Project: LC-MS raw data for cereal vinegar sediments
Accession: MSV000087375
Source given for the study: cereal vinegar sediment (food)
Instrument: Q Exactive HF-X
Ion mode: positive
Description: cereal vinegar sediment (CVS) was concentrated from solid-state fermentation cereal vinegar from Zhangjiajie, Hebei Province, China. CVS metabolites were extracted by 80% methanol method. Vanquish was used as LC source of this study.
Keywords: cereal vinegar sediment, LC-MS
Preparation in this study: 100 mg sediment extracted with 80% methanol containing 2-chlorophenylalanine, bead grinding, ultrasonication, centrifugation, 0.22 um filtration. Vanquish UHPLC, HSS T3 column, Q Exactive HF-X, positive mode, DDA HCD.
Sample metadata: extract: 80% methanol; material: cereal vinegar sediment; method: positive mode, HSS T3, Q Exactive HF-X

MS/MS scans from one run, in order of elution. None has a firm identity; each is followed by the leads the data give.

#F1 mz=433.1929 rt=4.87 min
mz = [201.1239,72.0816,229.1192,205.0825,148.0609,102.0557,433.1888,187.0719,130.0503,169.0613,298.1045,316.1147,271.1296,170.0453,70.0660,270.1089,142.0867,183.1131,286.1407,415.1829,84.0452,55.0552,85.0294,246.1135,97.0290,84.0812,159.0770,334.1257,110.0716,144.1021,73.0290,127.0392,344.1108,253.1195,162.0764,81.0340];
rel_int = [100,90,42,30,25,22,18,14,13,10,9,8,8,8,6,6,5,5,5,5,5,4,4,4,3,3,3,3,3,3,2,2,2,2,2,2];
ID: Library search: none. Ranked ion formulas (unconfirmed): C17H29N4O9+ 0.58. The first would be C17H28N4O9 as [M+H]+. If C17H29N4O9+: peaks explained: 415.1829 C17H27N4O8+, 316.1147 C12H18N3O7+, 298.1045 C12H16N3O6+, 286.1407 C12H20N3O5+, 271.1296 C12H19N2O5+, 270.1089 C11H16N3O5+, 229.1192 C10H17N2O4+, 205.0825 C7H13N2O5+, 201.1239 C9H17N2O3+, 187.0719 C7H11N2O4+, 183.1131 C9H15N2O2+, 170.0453 C7H8NO4+, 169.0613 C7H9N2O3+, 148.0609 C5H10NO4+, 142.0867 C7H12NO2+, 130.0503 C5H8NO3+, 102.0557 C4H8NO2+, 84.0452 C4H6NO+, 72.0816 C4H10N+, 70.0660 C4H8N+.

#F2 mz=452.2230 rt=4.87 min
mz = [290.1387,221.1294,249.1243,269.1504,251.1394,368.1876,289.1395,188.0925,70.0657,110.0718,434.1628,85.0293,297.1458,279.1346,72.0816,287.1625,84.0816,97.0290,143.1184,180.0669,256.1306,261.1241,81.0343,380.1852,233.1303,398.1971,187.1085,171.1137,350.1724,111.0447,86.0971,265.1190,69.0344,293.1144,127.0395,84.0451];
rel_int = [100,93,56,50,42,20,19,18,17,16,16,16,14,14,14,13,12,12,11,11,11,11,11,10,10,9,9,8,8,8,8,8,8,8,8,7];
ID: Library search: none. No formula scored well. Fragments with one fitting formula: 171.1137 C8H15N2O2+, 143.1184 C7H15N2O+, 127.0395 C6H7O3+, 111.0447 C6H7O2+, 110.0718 C5H8N3+, 97.0290 C5H5O2+, 86.0971 C5H12N+, 85.0293 C4H5O2+, 84.0816 C5H10N+, 84.0451 C4H6NO+, 81.0343 C5H5O+, 72.0816 C4H10N+, 70.0657 C4H8N+, 69.0344 C4H5O+.

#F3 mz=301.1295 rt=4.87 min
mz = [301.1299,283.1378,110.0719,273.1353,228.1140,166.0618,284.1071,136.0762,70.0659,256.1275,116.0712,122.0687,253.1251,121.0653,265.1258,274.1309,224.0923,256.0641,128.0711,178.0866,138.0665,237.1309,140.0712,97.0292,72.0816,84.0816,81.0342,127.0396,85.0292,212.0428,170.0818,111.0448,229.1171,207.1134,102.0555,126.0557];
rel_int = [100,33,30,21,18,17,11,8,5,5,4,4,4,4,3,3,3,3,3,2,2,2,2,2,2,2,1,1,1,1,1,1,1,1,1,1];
ion = ["C15H17N4O3+ (precursor)","","C5H8N3+","C14H17N4O2+ (loss of CO)","C13H14N3O+ (loss of C2H3NO2)","C7H8N3O2+","","C8H10NO+","C4H8N+","","C5H10NO2+","","","C8H9O+","","","","","C6H10NO2+","C10H12NO2+","C6H8N3O+","","C7H10NO2+","C5H5O2+","C4H10N+","C5H10N+","C5H5O+","C6H7O3+","","","","","","","",""]
ID: Ion formula probably C15H17N4O3+.

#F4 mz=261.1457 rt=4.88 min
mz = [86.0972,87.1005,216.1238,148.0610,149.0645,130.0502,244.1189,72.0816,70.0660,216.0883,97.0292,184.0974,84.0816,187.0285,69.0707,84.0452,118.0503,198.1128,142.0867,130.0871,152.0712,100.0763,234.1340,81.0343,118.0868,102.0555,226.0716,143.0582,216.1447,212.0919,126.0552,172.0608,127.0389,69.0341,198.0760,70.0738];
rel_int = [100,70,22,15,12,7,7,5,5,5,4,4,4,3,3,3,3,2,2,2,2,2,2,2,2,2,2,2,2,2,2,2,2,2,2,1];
ion = ["C5H12N+","","C10H18NO4+ (loss of CH3NO)","C5H10NO4+","","C5H8NO3+","C11H18NO5+ (loss of NH3)","C4H10N+","C4H8N+","C9H14NO5+ (loss of C2H7N)","C5H5O2+","C9H14NO3+ (loss of C2H7NO2)","","","","","","","","","","","","","","","","","","","","","","","",""]
ID: [M+H]+ of C11H20N2O5; a weak lead is Leu-Glu, CC(C)CC(N)C(=O)NC(CCC(=O)O)C(=O)O or something close to it. Class: Carboxylic acids and derivatives.
Ranked candidates for C11H20N2O5 [M+H]+: Isoleucylglutamate, CCC(C)C(N)C(=O)NC(CCC(=O)O)C(=O)O 0.16 | Leu-Glu, CC(C)CC(N)C(=O)NC(CCC(=O)O)C(=O)O 0.08 | none of these 0.76

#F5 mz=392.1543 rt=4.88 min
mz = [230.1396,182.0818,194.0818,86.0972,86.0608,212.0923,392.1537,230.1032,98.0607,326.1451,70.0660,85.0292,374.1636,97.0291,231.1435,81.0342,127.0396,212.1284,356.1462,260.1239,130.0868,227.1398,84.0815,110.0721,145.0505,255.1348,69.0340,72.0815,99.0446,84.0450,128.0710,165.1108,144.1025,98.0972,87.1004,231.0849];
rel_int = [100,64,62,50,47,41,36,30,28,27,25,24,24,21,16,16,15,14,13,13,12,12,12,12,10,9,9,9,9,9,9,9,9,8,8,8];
ion = ["C11H20NO4+","C9H12NO3+","C10H12NO3+","C5H12N+","C4H8NO+","C10H14NO4+","C16H26NO10+ (precursor)","C10H16NO5+","C5H8NO+","C12H24NO9+ (loss of C4H2O)","C4H8N+","C4H5O2+","","C5H5O2+","","C5H5O+","C6H7O3+","C11H18NO3+","","","C6H12NO2+","","C5H10N+","","C6H9O4+","","C4H5O+","C4H10N+","C5H7O2+","C4H6NO+","C6H10NO2+","","C7H14NO2+","C6H12N+","",""]
ID: Ion formula probably C16H26NO10+.

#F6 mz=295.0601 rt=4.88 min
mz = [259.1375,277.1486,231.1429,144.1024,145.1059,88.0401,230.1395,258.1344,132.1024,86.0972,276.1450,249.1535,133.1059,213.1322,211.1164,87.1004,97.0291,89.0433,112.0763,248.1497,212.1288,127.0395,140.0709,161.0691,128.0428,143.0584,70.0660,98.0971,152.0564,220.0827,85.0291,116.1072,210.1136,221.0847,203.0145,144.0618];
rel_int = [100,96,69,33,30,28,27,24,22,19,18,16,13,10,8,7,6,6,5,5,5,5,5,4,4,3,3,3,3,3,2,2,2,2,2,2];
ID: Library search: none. No formula scored well. Fragments with one fitting formula: 144.1024 C7H14NO2+, 132.1024 C6H14NO2+, 112.0763 C6H10NO+, 97.0291 C5H5O2+, 88.0401 C3H6NO2+, 86.0972 C5H12N+.

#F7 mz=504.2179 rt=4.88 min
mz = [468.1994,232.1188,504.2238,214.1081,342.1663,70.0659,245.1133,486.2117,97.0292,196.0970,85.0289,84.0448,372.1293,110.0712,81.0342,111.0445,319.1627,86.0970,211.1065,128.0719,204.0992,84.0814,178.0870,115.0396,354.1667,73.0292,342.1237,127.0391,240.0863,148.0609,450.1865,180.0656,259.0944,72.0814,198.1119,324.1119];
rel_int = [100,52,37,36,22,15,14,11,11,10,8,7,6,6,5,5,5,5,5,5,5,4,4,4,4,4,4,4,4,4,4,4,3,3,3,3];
ion = ["C21H30N3O9+ (loss of 2 H2O)","C10H18NO5+","C21H34N3O11+ (precursor)","C10H16NO4+","C15H24N3O6+","C4H8N+","C10H17N2O5+","C21H32N3O10+ (loss of H2O)","C5H5O2+","C10H14NO3+","C4H5O2+","C4H6NO+","C16H22NO9+","C5H8N3+","C5H5O+","C6H7O2+","","C5H12N+","","C6H10NO2+","C7H14N3O4+","C5H10N+","C10H12NO2+","","","","","","","","","","","","",""]
ID: Likely formula C21H33N3O11 ([M+H]+, ion C21H34N3O11+).

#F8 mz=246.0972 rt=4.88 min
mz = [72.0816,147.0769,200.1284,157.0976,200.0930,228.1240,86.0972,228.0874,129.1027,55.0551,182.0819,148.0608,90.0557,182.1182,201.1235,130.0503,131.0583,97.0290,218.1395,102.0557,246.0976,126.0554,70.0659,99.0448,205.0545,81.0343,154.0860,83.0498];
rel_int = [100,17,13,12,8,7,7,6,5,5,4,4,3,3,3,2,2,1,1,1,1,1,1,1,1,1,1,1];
ion = ["C4H10N+","","","","C9H14NO4+ (loss of CH2O2)","","C5H12N+","C10H14NO5+ (loss of H2O)","","C4H7+","C9H12NO3+ (loss of CH2O2 + H2O)","","","","","","","","","","C10H16NO6+ (precursor)","","","","","","",""]
ID: Likely formula C10H15NO6 ([M+H]+, ion C10H16NO6+). Class: Carboxylic acids and derivatives.

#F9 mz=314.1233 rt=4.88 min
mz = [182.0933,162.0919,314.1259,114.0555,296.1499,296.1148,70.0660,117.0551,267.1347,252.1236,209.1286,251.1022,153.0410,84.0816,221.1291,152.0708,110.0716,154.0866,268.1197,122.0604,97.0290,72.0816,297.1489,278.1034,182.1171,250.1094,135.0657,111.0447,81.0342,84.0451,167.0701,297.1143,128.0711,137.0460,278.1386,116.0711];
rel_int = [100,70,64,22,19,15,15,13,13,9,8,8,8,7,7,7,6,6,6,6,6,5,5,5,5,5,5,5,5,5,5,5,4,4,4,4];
ion = ["","C10H12NO+","C14H20NO7+ (precursor)","C5H8NO2+","","C14H18NO6+ (loss of H2O)","C4H8N+","C5H9O3+","","C13H18NO4+ (loss of CH2O3)","","","C4H9O6+","C5H10N+","","C8H10NO2+","","C8H12NO2+","C13H18NO5+ (loss of CH2O2)","C7H8NO+","C5H5O2+","C4H10N+","","C14H16NO5+ (loss of 2 H2O)","","C13H16NO4+ (loss of CH2O2 + H2O)","C5H11O4+","C6H7O2+","C5H5O+","C4H6NO+","C9H11O3+","","C6H10NO2+","C4H9O5+","","C5H10NO2+"]
ID: Ion formula probably C14H20NO7+. A better scan would help confirm this.

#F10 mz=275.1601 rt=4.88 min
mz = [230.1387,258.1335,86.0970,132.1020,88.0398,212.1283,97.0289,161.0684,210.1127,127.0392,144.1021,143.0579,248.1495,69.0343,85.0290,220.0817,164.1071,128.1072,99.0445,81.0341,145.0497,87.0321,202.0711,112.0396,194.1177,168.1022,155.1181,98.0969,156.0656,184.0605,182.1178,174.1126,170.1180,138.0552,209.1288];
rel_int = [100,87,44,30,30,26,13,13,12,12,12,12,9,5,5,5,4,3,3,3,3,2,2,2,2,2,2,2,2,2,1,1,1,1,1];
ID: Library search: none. No formula scored well. Neutral losses: CH3NO to 230.1387. Fragments with one fitting formula: 127.0392 C6H7O3+, 97.0289 C5H5O2+, 88.0398 C3H6NO2+, 86.0970 C5H12N+, 69.0343 C4H5O+.

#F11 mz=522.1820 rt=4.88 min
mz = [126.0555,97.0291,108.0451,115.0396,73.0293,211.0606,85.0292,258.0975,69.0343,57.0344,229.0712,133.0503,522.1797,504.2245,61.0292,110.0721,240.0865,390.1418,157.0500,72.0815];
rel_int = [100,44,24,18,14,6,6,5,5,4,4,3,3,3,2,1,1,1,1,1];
ion = ["C6H8NO2+","C5H5O2+","C6H6NO+","C5H7O3+","C3H5O2+","C10H11O5+","C4H5O2+","C11H16NO6+","C4H5O+","","","","C21H32NO14+ (precursor)","","","","","","",""]
ID: Ion formula probably C21H32NO14+.

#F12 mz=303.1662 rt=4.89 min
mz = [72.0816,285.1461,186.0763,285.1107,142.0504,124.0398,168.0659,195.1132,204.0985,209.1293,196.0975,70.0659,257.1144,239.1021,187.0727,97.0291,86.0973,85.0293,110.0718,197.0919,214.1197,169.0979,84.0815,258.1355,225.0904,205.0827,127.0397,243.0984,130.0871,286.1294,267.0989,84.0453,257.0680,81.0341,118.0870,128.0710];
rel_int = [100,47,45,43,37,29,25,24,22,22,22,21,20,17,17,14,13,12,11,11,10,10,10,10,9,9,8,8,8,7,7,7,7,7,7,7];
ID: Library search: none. No formula scored well. Fragments with one fitting formula: 169.0979 C8H13N2O2+, 168.0659 C8H10NO3+, 142.0504 C6H8NO3+, 130.0871 C6H12NO2+, 128.0710 C6H10NO2+, 124.0398 C6H6NO2+, 118.0870 C5H12NO2+, 110.0718 C5H8N3+, 97.0291 C5H5O2+, 86.0973 C5H12N+, 85.0293 C4H5O2+, 84.0815 C5H10N+, 84.0453 C4H6NO+, 81.0341 C5H5O+, 72.0816 C4H10N+, 70.0659 C4H8N+.

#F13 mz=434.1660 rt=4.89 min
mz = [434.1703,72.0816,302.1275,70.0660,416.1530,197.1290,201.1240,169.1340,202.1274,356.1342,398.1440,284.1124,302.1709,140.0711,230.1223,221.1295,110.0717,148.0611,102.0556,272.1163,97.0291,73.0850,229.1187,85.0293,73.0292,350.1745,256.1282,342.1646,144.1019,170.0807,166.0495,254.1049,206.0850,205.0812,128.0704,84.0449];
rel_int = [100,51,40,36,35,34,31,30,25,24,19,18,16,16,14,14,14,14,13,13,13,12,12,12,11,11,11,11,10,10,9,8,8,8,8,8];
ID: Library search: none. No formula scored well. Neutral losses: C6H12O6 to 254.1049. Fragments with one fitting formula: 169.1340 C9H17N2O+, 148.0611 C5H10NO4+, 140.0711 C7H10NO2+, 110.0717 C5H8N3+, 102.0556 C4H8NO2+, 97.0291 C5H5O2+, 85.0293 C4H5O2+, 84.0449 C4H6NO+, 73.0292 C3H5O2+, 72.0816 C4H10N+, 70.0660 C4H8N+.

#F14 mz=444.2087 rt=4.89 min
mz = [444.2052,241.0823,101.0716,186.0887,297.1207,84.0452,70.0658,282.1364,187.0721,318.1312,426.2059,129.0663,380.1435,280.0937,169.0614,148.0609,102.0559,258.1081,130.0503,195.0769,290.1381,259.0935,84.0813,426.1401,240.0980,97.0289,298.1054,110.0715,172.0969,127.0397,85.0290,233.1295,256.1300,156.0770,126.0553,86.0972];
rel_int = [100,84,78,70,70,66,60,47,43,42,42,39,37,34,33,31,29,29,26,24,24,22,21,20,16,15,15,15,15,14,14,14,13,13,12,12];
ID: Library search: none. Ranked ion formulas (unconfirmed): C18H30N5O8+ 0.14. Fragments with one fitting formula: 169.0614 C7H9N2O3+, 156.0770 C6H10N3O2+, 148.0609 C5H10NO4+, 130.0503 C5H8NO3+, 129.0663 C5H9N2O2+, 127.0397 C6H7O3+, 126.0553 C6H8NO2+, 110.0715 C5H8N3+, 102.0559 C4H8NO2+, 101.0716 C4H9N2O+, 97.0289 C5H5O2+, 86.0972 C5H12N+, 85.0290 C4H5O2+, 84.0813 C5H10N+, 84.0452 C4H6NO+, 70.0658 C4H8N+.

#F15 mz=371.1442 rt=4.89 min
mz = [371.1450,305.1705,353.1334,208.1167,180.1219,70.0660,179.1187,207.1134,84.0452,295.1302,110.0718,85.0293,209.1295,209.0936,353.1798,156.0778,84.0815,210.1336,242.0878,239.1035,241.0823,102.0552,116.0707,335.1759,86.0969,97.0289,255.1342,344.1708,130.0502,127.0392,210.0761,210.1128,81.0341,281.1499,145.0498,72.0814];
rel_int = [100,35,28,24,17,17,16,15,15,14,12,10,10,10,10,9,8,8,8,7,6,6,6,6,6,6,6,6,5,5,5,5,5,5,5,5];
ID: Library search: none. No formula scored well. Neutral losses: C5H8O4 to 239.1035, C6H10O5 to 209.0936. Fragments with one fitting formula: 156.0778 C6H10N3O2+, 130.0502 C5H8NO3+, 127.0392 C6H7O3+, 116.0707 C5H10NO2+, 110.0718 C5H8N3+, 102.0552 C4H8NO2+, 97.0289 C5H5O2+, 86.0969 C5H12N+, 85.0293 C4H5O2+, 84.0815 C5H10N+, 84.0452 C4H6NO+, 81.0341 C5H5O+, 72.0814 C4H10N+, 70.0660 C4H8N+.

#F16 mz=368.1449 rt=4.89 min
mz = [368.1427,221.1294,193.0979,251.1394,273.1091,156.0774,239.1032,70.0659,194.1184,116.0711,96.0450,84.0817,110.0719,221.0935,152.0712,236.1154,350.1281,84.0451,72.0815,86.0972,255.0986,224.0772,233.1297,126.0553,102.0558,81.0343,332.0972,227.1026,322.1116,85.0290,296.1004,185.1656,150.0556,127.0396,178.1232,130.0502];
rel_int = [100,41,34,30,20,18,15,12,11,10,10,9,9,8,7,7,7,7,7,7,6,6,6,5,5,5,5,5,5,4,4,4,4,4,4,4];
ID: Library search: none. Ranked ion formulas (unconfirmed): C16H22N3O7+ 0.73. The first would be C16H21N3O7 as [M+H]+. If C16H22N3O7+: assigned ions: 273.1091 C11H17N2O6+, 255.0986 C11H15N2O5+, 251.1394 C13H19N2O3+, 239.1032 C11H15N2O4+, 233.1297 C13H17N2O2+, 224.0772 C7H14NO7+, 221.1294 C12H17N2O2+, 221.0935 C11H13N2O3+, 194.1184 C11H16NO2+, 193.0979 C10H13N2O2+, 178.1232 C11H16NO+, 156.0774 C6H10N3O2+, 152.0712 C8H10NO2+, 150.0556 C8H8NO2+, 130.0502 C5H8NO3+, 127.0396 C6H7O3+, 126.0553 C6H8NO2+, 116.0711 C5H10NO2+, 110.0719 C5H8N3+, 102.0558 C4H8NO2+, 96.0450 C5H6NO+, 86.0972 C5H12N+, 85.0290 C4H5O2+, 84.0817 C5H10N+, 84.0451 C4H6NO+, 81.0343 C5H5O+, 72.0815 C4H10N+, 70.0659 C4H8N+. Neutral losses: C5H7NO3 to 239.1032.
